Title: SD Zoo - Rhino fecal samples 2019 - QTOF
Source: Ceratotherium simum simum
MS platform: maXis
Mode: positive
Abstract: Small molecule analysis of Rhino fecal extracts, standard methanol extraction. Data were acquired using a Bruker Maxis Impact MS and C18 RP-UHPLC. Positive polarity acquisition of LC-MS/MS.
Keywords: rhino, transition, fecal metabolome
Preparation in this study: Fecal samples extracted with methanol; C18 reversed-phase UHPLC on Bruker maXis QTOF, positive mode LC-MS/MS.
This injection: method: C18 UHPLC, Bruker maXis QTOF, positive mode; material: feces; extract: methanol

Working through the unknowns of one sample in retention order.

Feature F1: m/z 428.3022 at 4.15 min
86.0993 5
100.0763 8 = C5H10NO+
101.0592 9 = C5H9O2+
109.1022 8 = C8H13+
116.0722 5
118.0862 100 = C5H12NO2+
119.0886 8
120.0648 5 = C4H10NO3+
125.0970 9 = C8H13O+
128.0718 7 = C6H10NO2+
146.0816 11 = C6H12NO3+
147.0445 5 = C9H7O2+
147.0845 5
147.1172 9 = C11H15+
158.1165 5 = C8H16NO2+
172.1349 11 = C9H18NO2+
177.0538 5 = C10H9O3+
188.1296 5 = C9H18NO3+
193.1213 5 = C12H17O2+
244.1543 6 = C12H22NO4+
258.1710 25 = C13H24NO4+
260.1721 4
286.2046 8
409.2868 5
410.2863 5
412.3077 9
426.2886 17
428.3005 22 = precursor
Call: Tentative composition C23H42NO6+.

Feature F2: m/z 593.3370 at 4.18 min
262.1283 5 = C11H20NO6+
343.1683 40
344.1745 100 = C22H22N3O+
345.1793 36
346.1843 4
367.2122 16
468.2512 39
469.2581 26 = C28H37O6+
470.2669 14
593.3356 58 = precursor
Call: C33H45N4O6+; most likely C33H44N4O6 as [M+H]+. No structure assigned.
Chance of each structure for C33H44N4O6 [M+H]+: CCC1=C(C)C(=O)NC1CC1=NC(=Cc2[nH]c(CC3NC(=O)C(CC)C3C)c(C)c2CCC(=O)O)C(CCC(=O)O)=C1C (in silico) (12%); CCC=C(C)C(Cc1[nH]c(C=C2N=C(CC3NC(=O)C(C)=C3CC)C(C)=C2CCC(=O)O)c(CCC(=O)O)c1C)NC=O (4%); something else (84%)

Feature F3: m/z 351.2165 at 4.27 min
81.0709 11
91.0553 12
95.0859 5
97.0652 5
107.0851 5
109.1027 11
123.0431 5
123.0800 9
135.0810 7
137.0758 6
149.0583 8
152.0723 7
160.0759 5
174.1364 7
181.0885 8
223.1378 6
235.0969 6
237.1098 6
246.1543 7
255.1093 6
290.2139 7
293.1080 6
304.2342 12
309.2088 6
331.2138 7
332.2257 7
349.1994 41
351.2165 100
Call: Tentative composition C20H31O5+. This scan alone may not settle the call.

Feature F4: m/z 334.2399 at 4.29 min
81.0697 1 = C6H9+
93.0712 1 = C7H9+
107.0694 1 = C4H11O3+
118.0677 1
121.1035 1
132.0818 1 = C9H10N+
146.0977 1 = C10H12N+
160.1159 1
162.0925 3 = C10H12NO+
163.0971 1
171.1220 1
174.1304 1
176.1088 3 = C11H14NO+
177.1160 2
178.1286 1
190.1235 5 = C12H16NO+
191.1266 1
197.0956 1
204.1378 1 = C13H18NO+
225.0878 1
244.2069 3 = C17H26N+
272.2042 13
273.2037 2
289.1722 1
290.2142 4 = C18H28NO2+
291.2131 1
332.1752 1
334.2396 100 = precursor
Call: C20H32NO3+; most likely C20H31NO3 as [M+H]+. No structure assigned.

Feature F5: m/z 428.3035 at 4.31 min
98.0971 15 = C6H12N+
100.0760 4 = C5H10NO+
101.0600 10 = C5H9O2+
118.0867 55 = C5H12NO2+
119.0901 4
126.0919 37 = C7H12NO+
144.1030 100 = C7H14NO2+
145.1062 8
195.1389 6 = C12H19O2+
224.1641 6 = C13H22NO2+
242.1764 27 = C13H24NO3+
280.2280 4 = C17H30NO2+
298.2402 64 = C17H32NO3+
299.2418 13
338.2340 9 = C19H32NO4+
356.2444 30 = C19H34NO5+
357.2470 6
390.2661 10
408.2768 4
410.3370 4
411.3242 39
412.3281 9
428.3033 17 = precursor
Call: Tentative composition C23H42NO6+.

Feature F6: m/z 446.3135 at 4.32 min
98.0601 4 = C5H8NO+
101.0605 6 = C5H9O2+
110.0710 16
118.0867 13 = C5H12NO2+
133.0643 8 = C9H9O+
136.0634 18
137.0460 4 = C4H9O5+
142.0871 32 = C7H12NO2+
156.0785 6
160.0974 100 = C7H14NO3+
161.0995 10
242.1743 6 = C13H24NO3+
260.1862 13 = C13H26NO4+
261.1899 5
293.2121 8
332.2092 5 = C16H30NO6+
402.2744 4
404.2940 12
428.3020 7 = C23H42NO6+
446.3108 15 = precursor
Call: Tentative composition C23H44NO7+.

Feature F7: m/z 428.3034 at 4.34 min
98.0971 11 = C6H12N+
101.0596 10 = C5H9O2+
107.0856 5 = C8H11+
112.1132 6 = C7H14N+
114.0918 11 = C6H12NO+
116.0715 8 = C5H10NO2+
118.0865 64 = C5H12NO2+
126.0923 39 = C7H12NO+
143.1190 8
144.1027 77 = C7H14NO2+
145.1043 6
171.1512 9
188.1765 10
198.1507 5 = C11H20NO2+
202.1459 5 = C10H20NO3+
224.1665 6 = C13H22NO2+
242.1774 23 = C13H24NO3+
272.1880 6 = C14H26NO4+
280.2311 9
284.2259 5
298.2404 100 = C17H32NO3+
299.2444 19
338.2346 8 = C19H32NO4+
356.2468 19 = C19H34NO5+
410.3415 8
411.3254 65
412.3274 15
428.3000 17 = precursor
Call: Tentative composition C23H42NO6+.

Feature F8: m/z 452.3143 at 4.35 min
95.0633 6
105.0712 8 = C8H9+
110.0711 68 = C5H8N3+
111.0706 9
112.0860 6 = C5H10N3+
119.0853 6 = C9H11+
144.1019 8 = C7H14NO2+
146.0916 9 = C5H12N3O2+
156.0768 35 = C6H10N3O2+
157.0797 9
161.1327 6 = C12H17+
175.0768 12 = C11H11O2+
179.0693 7
327.1378 13
344.2197 6
403.2807 6
404.2929 18 = C23H38N3O3+
405.2942 12
406.3090 33 = C23H40N3O3+
407.3068 9
408.3241 10 = C23H42N3O3+
415.1581 21
434.2935 7
438.2534 7
449.2780 10
450.2322 6
450.2953 61
452.3145 100 = precursor
Call: Tentative composition C24H42N3O5+. This scan alone may not settle the call.

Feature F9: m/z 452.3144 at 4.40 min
93.0703 5 = C7H9+
95.0608 4 = C5H7N2+
105.0693 5 = C8H9+
107.0506 4 = C7H7O+
110.0713 41 = C5H8N3+
111.0563 5 = C5H7N2O+
112.0876 6 = C5H10N3+
133.0655 42 = C9H9O+
134.0689 8
145.0664 8 = C10H9O+
146.0921 5 = C5H12N3O2+
147.0795 5
156.0774 20 = C6H10N3O2+
175.0754 13 = C11H11O2+
239.1076 6 = C16H15O2+
240.1144 5 = C14H14N3O+
275.1095 6
282.1193 5
397.1492 8
398.1495 5
406.3099 27 = C23H40N3O3+
407.3113 6
408.3198 5 = C23H42N3O3+
415.1565 19
416.1682 7
435.2906 5
450.2866 9
452.3159 100 = precursor
Call: Tentative composition C24H42N3O5+. This scan alone may not settle the call.

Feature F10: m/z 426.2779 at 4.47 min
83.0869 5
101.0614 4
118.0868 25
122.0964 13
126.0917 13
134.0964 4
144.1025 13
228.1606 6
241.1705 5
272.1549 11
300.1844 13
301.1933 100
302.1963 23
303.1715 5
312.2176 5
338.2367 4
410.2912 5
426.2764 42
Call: By mass alone: 122.0964 C8H12N+, 118.0868 C5H12NO2+.

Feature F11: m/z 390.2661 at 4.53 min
101.0615 5
244.2080 2 = C17H26N+
246.1473 3 = C15H20NO2+
272.2028 40 = C18H26NO+
273.2066 7
274.2119 3
290.2141 22 = C18H28NO2+
291.2171 5
292.2249 4 = C18H30NO2+
388.2521 2
390.2666 100 = precursor
Call: C23H36NO4+; most likely C23H35NO4 as [M+H]+. No structure assigned.

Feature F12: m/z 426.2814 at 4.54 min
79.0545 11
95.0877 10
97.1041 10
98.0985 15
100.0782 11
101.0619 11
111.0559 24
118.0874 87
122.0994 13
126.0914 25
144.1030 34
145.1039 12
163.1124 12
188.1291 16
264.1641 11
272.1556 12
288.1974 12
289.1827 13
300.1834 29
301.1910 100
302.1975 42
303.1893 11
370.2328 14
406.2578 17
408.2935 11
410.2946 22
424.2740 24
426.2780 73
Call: By mass alone: 144.1030 C7H14NO2+, 118.0874 C5H12NO2+, 111.0559 C5H7N2O+, 79.0545 C6H7+.

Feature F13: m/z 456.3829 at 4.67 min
119.0855 5 = C9H11+
120.0872 5
133.1039 5
142.1223 21 = C8H16NO+
147.1177 5 = C11H15+
156.0781 5
157.0587 5
160.0988 7
161.1316 7 = C12H17+
167.0866 5 = C13H11+
171.1535 7
174.1130 5 = C8H16NO3+
179.0700 6 = C10H11O3+
216.2103 7
236.1368 5
258.1712 5 = C13H24NO4+
280.2278 8 = C17H30NO2+
287.1421 5
298.2403 100 = C17H32NO3+
299.2456 22
408.3255 5 = C23H42N3O3+
438.3722 6 = C25H48N3O3+
439.3564 52 = C25H47N2O4+
440.3615 17
453.3432 5
454.2786 5
454.3258 9
456.3835 55 = precursor
Call: C25H50N3O4+; most likely C25H49N3O4 as [M+H]+. No structure assigned. Likely class: Fatty Acyls.

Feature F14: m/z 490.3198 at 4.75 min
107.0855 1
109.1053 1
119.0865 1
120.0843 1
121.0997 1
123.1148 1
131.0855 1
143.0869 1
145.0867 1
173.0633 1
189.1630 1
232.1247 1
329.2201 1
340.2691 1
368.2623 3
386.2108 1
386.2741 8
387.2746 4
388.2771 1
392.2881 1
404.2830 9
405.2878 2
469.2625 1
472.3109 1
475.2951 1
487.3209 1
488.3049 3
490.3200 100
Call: Tentative composition C28H44NO6+. This scan alone may not settle the call.

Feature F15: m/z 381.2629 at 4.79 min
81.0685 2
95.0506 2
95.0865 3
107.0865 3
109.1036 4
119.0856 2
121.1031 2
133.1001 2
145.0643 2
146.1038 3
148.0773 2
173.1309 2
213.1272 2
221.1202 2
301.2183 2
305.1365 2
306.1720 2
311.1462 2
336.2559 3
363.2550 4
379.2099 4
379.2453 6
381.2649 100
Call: Tentative composition C20H38NaO5+. This scan alone may not settle the call.

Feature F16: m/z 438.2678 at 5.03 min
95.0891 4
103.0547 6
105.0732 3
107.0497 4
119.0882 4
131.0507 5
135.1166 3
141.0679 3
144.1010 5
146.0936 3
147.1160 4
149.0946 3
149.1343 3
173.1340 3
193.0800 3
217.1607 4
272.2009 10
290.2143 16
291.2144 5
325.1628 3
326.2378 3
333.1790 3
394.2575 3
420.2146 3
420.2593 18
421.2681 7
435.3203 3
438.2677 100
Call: Tentative composition C27H36NO4+. This scan alone may not settle the call.

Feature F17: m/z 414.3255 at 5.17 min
118.0871 100 = C5H12NO2+
119.0887 11
151.1138 5
183.1182 5 = C14H15+
222.1495 6 = C13H20NO2+
258.1728 15
Call: Ion formula C23H44NO5+; adduct and structure open. This scan alone may not settle the call.
Chance of each structure for C23H43NO5 [M+H]+: 18-[[(1S)-1-carboxybutyl]amino]-18-oxooctadecanoic acid, CCCC(NC(=O)CCCCCCCCCCCCCCCCC(=O)O)C(=O)O (13%); something else (87%)

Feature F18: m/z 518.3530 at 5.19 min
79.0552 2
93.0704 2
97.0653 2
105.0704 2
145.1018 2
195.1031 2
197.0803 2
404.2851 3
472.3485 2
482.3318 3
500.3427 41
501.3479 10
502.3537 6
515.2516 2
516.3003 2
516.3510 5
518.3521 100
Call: Tentative composition C30H48NO6+. This scan alone may not settle the call.

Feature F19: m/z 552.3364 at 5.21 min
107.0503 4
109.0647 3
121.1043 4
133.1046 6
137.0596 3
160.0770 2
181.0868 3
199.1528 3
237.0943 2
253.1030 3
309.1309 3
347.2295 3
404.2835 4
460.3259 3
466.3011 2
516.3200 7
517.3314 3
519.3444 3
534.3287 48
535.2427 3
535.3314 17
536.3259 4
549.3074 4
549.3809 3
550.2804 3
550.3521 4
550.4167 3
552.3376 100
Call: Tentative composition C33H46NO6+. This scan alone may not settle the call.
